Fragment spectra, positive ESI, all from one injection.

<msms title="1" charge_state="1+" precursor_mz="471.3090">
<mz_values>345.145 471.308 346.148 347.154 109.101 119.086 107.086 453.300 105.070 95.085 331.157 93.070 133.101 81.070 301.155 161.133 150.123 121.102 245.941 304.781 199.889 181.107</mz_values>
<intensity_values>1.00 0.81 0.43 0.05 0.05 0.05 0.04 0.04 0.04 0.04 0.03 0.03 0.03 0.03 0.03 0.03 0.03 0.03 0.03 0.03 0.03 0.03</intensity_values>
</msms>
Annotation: Best ion formula, uncertain: C29H43O5+. This scan alone may not settle the call. Much of the strong signal is not assigned to this ion. RT 243 s.

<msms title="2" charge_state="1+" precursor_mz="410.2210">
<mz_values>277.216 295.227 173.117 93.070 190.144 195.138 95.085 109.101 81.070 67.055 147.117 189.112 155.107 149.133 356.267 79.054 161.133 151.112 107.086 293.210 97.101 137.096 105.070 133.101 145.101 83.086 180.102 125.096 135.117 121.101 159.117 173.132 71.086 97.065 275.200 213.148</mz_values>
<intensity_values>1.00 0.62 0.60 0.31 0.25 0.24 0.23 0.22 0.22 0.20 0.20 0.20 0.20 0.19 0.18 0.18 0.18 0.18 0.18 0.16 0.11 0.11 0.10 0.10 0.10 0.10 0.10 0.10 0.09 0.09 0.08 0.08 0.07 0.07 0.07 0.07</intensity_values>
<assignment>"" "" "C9H17O3+" "C7H9+" "C9H20NO3+" "C12H19O2+" "C7H11+" "C8H13+" "C6H9+" "C5H7+" "C11H15+" "C9H17O4+" "C9H15O2+" "C11H17+" "" "C6H7+" "C12H17+" "C10H15O+" "C8H11+" "" "C7H13+" "C9H13O+" "C8H9+" "C10H13+" "C11H13+" "C6H11+" "C10H14NO2+" "C8H13O+" "C10H15+" "C9H13+" "C12H15+" "C13H17+" "C5H11+" "C6H9O+" "" "C12H21O3+"</assignment>
</msms>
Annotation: Composition C18H36NO7S+; not identified further. Estimated probability 0.90. RT 244 s.

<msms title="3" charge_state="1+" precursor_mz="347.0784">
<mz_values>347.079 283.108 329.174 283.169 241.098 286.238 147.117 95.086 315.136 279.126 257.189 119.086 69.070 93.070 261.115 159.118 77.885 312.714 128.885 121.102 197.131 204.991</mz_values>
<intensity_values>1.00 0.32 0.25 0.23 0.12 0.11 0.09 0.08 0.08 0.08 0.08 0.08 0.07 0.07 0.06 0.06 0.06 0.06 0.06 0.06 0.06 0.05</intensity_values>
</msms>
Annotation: Composition C13H16N4NaO4S+; not identified further. This ion alone may not settle the call. RT 245 s.

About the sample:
Organism: Mus musculus
MS platform: Q Exactive
Preparation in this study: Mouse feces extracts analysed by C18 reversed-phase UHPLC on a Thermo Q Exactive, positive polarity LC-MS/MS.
Genotype: Fpr1 knockout
Material: feces
Medium: high-fat diet
Study: SEED - Fpr1
